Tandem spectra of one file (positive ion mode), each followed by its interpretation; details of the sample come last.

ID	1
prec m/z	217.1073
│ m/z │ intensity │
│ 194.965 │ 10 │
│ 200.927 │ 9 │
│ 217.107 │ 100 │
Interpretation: Reads as inorganic or metal-containing ion. A better scan would help confirm this. tR 8.7 min.

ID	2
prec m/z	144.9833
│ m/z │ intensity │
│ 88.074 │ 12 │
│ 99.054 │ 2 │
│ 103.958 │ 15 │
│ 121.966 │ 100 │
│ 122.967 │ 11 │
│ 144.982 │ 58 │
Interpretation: Best ion formula, uncertain: C5H2N2NaS+. A better scan would help confirm this. Some main peaks are unassigned, so the spectrum may be mixed. tR 8.7 min.

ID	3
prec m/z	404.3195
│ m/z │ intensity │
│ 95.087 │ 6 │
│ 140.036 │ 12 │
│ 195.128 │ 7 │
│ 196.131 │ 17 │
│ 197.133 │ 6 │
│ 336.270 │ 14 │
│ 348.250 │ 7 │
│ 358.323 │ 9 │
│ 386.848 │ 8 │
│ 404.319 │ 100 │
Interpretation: Low-mass fragments fit 95.087 C7H11+. Ranked ion formulas (unconfirmed): C22H46NO3S+ 0.33. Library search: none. tR 7.4 min.

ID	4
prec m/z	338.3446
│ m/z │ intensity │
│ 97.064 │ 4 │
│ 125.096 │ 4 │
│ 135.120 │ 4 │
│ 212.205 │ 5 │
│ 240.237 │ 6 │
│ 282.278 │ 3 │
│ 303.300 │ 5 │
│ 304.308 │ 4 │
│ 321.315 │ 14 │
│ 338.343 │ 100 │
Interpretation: Tentatively the lipid FA 22:1 amide (C22H43NO, [M+H]+). tR 8.4 min.

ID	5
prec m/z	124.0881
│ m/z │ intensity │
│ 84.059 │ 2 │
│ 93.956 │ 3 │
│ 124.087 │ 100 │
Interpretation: Best ion formula, uncertain: C6H10N3+. A better scan would help confirm this. tR 8.2 min.

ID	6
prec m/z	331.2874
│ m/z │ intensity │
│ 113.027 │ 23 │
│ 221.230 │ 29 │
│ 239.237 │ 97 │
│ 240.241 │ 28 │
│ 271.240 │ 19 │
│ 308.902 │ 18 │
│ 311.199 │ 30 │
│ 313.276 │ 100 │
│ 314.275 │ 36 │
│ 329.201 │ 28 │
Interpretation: Ion C19H39O4+, likely [M+H]+ of C19H38O4; structure open. Some main peaks are unassigned, so the spectrum may be mixed. tR 7.2 min.

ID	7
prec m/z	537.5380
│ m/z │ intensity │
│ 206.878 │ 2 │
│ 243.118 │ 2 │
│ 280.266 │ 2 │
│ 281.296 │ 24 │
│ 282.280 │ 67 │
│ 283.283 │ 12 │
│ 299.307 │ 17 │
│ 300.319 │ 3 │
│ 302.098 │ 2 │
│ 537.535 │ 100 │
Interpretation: Tentatively N-[2-(hexadecanoylamino)ethyl]hexadecanamide, CCCCCCCCCCCCCCCC(=O)NCCNC(=O)CCCCCCCCCCCCCCC or a related isomer (C34H68N2O2, [M+H]+). Likely class: Fatty Acyls. tR 8.9 min.
Candidates for C34H68N2O2 [M+H]+, with the chance of each: N-[2-(hexadecanoylamino)ethyl]hexadecanamide, CCCCCCCCCCCCCCCC(=O)NCCNC(=O)CCCCCCCCCCCCCCC, p=0.65; other, p=0.35
Assigned peaks: 537.535 = precursor; 299.307 = C18H39N2O+; 282.280 = C18H36NO+; 281.296 = C18H37N2+

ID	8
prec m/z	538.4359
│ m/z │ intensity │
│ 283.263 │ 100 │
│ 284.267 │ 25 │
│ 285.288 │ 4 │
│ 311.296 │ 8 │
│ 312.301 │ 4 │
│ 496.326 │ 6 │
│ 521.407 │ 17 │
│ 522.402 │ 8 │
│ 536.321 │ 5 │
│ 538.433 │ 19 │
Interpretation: Best ion formula, uncertain: C28H60NO8+. Another ion of the same compound would help confirm this. tR 7.6 min.
Assigned peaks: 538.433 = precursor; 522.402 = C27H56NO8+ (CH4 lost); 521.407 = C28H57O8+ (NH3 lost); 283.263 = C18H35O2+

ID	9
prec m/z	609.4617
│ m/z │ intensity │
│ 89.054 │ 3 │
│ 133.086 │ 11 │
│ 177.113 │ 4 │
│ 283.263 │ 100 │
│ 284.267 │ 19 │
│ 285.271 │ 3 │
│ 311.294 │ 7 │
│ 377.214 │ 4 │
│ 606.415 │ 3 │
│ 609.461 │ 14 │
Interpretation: Tentatively CCCCCCCCCCCCCCCC(=O)OCCOCCOCCOCCOCCOCCOCCOCCO or a related isomer (C32H64O10, [M+H]+). tR 7.6 min.
Candidates for C32H64O10 [M+H]+, with the chance of each: CCCCCCCCCCCCCCCC(=O)OCCOCCOCCOCCOCCOCCOCCOCCO, p=0.69; other, p=0.31
Assigned peaks: 609.461 = precursor; 311.294 = C20H39O2+; 283.263 = C18H35O2+; 133.086 = C6H13O3+

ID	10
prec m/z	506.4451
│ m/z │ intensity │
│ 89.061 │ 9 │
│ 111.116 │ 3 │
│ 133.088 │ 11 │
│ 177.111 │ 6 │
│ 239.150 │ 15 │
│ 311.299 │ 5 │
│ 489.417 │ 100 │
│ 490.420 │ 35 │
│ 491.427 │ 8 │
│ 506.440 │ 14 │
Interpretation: Tentatively CCCCCCCCC=CCCCCCCCCOCCOCCOCCOCCOCCO or a related isomer (C28H56O6, [M+NH4]+). tR 8.1 min.
Candidates for C28H56O6 [M+NH4]+, with the chance of each: CCCCCCCCC=CCCCCCCCCOCCOCCOCCOCCOCCO, p=0.58; other, p=0.42
Assigned peaks: 506.440 = precursor; 489.417 = C28H57O6+ (NH3 lost); 239.150 = C10H23O6+

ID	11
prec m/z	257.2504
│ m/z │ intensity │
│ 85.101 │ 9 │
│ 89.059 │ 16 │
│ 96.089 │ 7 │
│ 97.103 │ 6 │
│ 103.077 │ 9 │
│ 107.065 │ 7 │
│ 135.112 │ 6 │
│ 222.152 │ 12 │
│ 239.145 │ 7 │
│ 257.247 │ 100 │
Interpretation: Composition C16H33O2+; not identified further. A better scan would help confirm this. tR 7.6 min.

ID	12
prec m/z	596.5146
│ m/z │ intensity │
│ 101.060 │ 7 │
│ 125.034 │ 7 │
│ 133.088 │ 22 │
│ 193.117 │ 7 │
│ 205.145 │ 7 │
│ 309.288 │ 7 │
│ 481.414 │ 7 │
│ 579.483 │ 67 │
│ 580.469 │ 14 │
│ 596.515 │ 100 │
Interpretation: Best ion formula, uncertain: C32H70NO8+. Likely class: Organooxygen compounds. A better scan would help confirm this. tR 8.5 min.
Assigned peaks: 596.515 = precursor; 579.483 = C32H67O8+ (NH3 lost); 205.145 = C10H21O4+; 101.060 = C5H9O2+

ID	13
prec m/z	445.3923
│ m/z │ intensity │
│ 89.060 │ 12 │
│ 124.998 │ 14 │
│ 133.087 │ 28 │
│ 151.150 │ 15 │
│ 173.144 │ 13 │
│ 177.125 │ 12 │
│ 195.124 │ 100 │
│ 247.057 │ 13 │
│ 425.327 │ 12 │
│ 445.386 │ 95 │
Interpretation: Best ion formula, uncertain: C26H53O5+. Another ion of the same compound would help confirm this. tR 8.1 min.
Assigned peaks: 445.386 = precursor; 195.124 = C8H19O5+; 151.150 = C11H19+

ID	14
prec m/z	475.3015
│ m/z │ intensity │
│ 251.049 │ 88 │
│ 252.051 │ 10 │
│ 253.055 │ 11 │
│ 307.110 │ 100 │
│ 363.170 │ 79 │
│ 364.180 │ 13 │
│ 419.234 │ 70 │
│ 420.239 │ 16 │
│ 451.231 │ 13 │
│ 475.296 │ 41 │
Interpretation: Best ion formula, uncertain: C28H44O4P+. tR 7.4 min.
Candidates for C28H43O4P [M+H]+, with the chance of each: bis(2,4-ditert-butylphenyl) hydrogen phosphate, CC(C)(C)c1ccc(OP(=O)(O)Oc2ccc(C(C)(C)C)cc2C(C)(C)C)c(C(C)(C)C)c1, p=0.47; other, p=0.53
Assigned peaks: 475.296 = precursor; 419.234 = C24H36O4P+ (C4H8 lost); 363.170 = C20H28O4P+; 307.110 = C16H20O4P+

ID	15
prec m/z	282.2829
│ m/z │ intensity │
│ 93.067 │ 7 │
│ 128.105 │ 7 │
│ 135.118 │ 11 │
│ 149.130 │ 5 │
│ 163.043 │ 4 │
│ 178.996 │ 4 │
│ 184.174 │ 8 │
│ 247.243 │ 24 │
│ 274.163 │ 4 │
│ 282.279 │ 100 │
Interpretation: Composition C18H36NO+; not identified further. A better scan would help confirm this. tR 7.2 min.

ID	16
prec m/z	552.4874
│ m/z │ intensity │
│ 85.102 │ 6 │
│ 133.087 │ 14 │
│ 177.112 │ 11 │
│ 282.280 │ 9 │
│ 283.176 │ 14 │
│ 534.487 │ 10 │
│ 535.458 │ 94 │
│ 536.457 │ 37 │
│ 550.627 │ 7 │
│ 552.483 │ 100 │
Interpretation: Best ion formula, uncertain: C30H66NO7+. Likely class: Organooxygen compounds. A better scan would help confirm this. tR 8.5 min.
Assigned peaks: 552.483 = precursor; 536.457 = C29H62NO7+ (CH4 lost); 535.458 = C30H63O7+ (NH3 lost); 283.176 = C12H27O7+; 282.280 = C18H36NO+; 85.102 = C6H13+

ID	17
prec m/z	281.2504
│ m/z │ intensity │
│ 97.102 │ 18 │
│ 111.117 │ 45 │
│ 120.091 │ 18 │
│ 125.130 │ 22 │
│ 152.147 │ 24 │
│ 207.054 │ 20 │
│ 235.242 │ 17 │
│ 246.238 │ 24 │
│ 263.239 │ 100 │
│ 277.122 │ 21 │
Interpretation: Ion C18H33O2+, likely [M+H]+ of C18H32O2; structure open. tR 7.3 min.
Assigned peaks: 263.239 = C18H31O+ (H2O lost); 235.242 = C17H31+ (CH2O2 lost); 111.117 = C8H15+; 97.102 = C7H13+

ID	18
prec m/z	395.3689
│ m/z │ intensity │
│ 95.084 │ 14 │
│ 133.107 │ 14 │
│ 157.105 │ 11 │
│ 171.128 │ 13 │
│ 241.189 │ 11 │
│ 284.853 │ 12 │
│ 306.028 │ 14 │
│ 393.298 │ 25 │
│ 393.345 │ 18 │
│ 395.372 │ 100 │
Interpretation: Best ion formula, uncertain: C29H47+. A better scan would help confirm this. Some main peaks are unassigned, so the spectrum may be mixed. tR 8.4 min.

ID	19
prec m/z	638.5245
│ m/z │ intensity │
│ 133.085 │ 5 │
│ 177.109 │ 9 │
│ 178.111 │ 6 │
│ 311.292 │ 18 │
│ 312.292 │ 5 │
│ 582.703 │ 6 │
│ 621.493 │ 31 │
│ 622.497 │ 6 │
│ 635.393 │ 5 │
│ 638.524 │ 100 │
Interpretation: Mass differences fit NH3 to 621.493. No confident formula. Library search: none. tR 8.0 min.

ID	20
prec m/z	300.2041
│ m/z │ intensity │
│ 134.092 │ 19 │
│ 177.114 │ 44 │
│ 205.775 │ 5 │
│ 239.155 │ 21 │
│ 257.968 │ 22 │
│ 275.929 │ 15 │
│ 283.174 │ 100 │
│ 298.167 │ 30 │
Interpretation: Best ion formula, uncertain: C12H30NO7+. A better scan would help confirm this. tR 8.9 min.

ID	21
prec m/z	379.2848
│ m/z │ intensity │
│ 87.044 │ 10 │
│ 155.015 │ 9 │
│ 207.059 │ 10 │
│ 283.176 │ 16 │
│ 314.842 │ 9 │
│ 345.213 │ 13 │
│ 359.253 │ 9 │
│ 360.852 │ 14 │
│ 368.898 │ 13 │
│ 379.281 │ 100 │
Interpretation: Composition C21H40NaO4+; not identified further. Another ion of the same compound would help confirm this. tR 7.4 min.

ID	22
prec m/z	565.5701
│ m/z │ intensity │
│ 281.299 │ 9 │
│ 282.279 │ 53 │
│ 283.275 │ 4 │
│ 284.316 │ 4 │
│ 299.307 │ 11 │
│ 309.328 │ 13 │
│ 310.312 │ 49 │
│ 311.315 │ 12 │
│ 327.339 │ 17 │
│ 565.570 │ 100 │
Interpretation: Likely N-[2-(hexadecanoylamino)ethyl]octadecanamide, CCCCCCCCCCCCCCCCCC(=O)NCCNC(=O)CCCCCCCCCCCCCCC or a close isomer (C36H72N2O2, [M+H]+). tR 8.6 min.
Candidates for C36H72N2O2 [M+H]+, with the chance of each: N-[2-(hexadecanoylamino)ethyl]octadecanamide, CCCCCCCCCCCCCCCCCC(=O)NCCNC(=O)CCCCCCCCCCCCCCC, p=0.71; other, p=0.29
Assigned peaks: 565.570 = precursor; 327.339 = C20H43N2O+; 310.312 = C20H40NO+; 309.328 = C20H41N2+; 299.307 = C18H39N2O+; 283.275 = C17H35N2O+; 282.279 = C18H36NO+; 281.299 = C18H37N2+

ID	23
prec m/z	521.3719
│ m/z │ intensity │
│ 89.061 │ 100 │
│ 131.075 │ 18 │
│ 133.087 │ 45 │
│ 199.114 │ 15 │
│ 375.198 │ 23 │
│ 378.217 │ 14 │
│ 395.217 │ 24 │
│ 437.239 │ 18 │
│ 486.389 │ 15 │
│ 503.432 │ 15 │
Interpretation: Low-mass fragments fit 89.061 C4H9O2+. Possible markers: 89.061 (polyethylene glycol unit). No confident formula. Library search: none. tR 8.3 min.

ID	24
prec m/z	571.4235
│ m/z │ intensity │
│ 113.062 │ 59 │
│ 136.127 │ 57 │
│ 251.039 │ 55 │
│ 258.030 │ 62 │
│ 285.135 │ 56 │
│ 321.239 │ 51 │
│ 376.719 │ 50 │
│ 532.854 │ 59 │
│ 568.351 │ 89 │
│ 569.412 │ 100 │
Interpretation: Best ion formula, uncertain: C30H60NaO8+. Another ion of the same compound would help confirm this. Some main peaks are unassigned, so the spectrum may be mixed. tR 8.2 min.

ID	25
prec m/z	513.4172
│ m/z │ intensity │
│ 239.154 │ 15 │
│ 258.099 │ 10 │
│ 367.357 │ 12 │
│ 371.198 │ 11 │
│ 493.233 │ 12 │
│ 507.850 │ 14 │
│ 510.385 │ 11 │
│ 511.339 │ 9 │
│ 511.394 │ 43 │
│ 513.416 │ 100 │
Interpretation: Best ion formula, uncertain: C28H58NaO6+. Another ion of the same compound would help confirm this. tR 8.6 min.

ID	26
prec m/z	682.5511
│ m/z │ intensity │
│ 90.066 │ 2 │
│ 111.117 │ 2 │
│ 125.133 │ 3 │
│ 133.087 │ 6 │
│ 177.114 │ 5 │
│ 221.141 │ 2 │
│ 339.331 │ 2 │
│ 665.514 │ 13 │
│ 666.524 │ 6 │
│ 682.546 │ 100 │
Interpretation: Low-mass fragments fit 125.133 C9H17+, 111.117 C8H15+. No confident formula. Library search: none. tR 8.1 min.

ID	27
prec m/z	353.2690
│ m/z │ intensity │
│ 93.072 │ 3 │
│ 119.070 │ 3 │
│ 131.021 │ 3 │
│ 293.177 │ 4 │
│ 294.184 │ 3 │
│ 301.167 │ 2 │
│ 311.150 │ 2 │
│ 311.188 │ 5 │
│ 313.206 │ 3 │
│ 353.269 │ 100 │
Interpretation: Composition C19H38NaO4+; not identified further. Another ion of the same compound would help confirm this. tR 7.2 min.

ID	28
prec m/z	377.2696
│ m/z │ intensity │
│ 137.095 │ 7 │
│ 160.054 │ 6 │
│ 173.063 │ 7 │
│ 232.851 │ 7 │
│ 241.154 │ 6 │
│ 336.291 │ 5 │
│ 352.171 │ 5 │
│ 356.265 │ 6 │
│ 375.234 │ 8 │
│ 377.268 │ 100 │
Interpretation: Composition C21H38NaO4+; not identified further. Another ion of the same compound would help confirm this. tR 7.1 min.

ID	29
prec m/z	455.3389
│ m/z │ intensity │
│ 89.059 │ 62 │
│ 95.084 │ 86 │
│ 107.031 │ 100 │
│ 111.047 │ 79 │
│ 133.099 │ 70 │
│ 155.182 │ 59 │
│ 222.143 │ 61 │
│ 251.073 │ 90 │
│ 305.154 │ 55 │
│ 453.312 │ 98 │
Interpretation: Best ion formula, uncertain: C24H48NaO6+. Another ion of the same compound would help confirm this. tR 7.7 min.

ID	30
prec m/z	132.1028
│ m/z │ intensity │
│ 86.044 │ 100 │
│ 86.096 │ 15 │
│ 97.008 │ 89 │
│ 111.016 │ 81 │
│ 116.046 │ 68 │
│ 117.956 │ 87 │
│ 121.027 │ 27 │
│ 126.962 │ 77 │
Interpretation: Mass differences fit CH2O2 to 86.096. Low-mass fragments fit 86.096 C5H12N+. Possible markers: 86.096 (leucine or isoleucine immonium). No confident formula. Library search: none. tR 8.7 min.

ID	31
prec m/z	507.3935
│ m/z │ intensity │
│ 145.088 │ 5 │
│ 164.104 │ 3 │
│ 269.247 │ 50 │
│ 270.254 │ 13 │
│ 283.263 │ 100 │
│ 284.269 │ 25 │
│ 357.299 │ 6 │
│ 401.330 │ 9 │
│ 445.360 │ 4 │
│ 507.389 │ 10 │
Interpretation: Best ion formula, uncertain: C27H55O8+. tR 7.3 min.
Candidates for C27H54O8 [M+H]+, with the chance of each: CCCCCCCCCCCCCCCC(=O)OCCOCC(O)COCCOCCOCCO (in silico), p=0.14; other, p=0.86
Assigned peaks: 507.389 = precursor; 401.330 = C23H45O5+; 357.299 = C21H41O4+; 283.263 = C18H35O2+; 269.247 = C17H33O2+

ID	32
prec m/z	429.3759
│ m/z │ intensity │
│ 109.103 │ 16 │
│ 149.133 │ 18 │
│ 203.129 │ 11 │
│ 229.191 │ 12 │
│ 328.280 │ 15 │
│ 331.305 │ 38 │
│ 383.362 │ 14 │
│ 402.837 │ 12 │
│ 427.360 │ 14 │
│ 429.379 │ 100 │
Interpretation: Low-mass fragments fit 149.133 C11H17+, 109.103 C8H13+. No confident formula. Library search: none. tR 8.6 min.

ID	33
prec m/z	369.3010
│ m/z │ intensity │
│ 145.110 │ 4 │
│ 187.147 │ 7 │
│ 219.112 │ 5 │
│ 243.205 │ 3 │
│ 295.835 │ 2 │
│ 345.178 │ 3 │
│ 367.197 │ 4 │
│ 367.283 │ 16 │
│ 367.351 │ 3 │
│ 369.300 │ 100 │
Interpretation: Ion C22H41O4+, likely [M+H]+ of C22H40O4; structure open. tR 7.4 min.

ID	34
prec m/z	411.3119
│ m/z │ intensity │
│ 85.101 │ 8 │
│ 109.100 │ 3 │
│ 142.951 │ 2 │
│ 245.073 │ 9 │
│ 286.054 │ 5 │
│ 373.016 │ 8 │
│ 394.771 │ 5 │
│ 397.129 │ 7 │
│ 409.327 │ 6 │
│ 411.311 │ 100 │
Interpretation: Best ion formula, uncertain: C24H43O5+. A better scan would help confirm this. tR 7.7 min.

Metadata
Organism or sample type: Homo sapiens
Instrument: maXis
Method: C18 reverse phase, ESI positive, maXis
Clinical group: healthy
Material: facial skin swab
Extract: ethanol-water 1:1
Title: Shiseido skin samples
Keywords: skin, beauty products
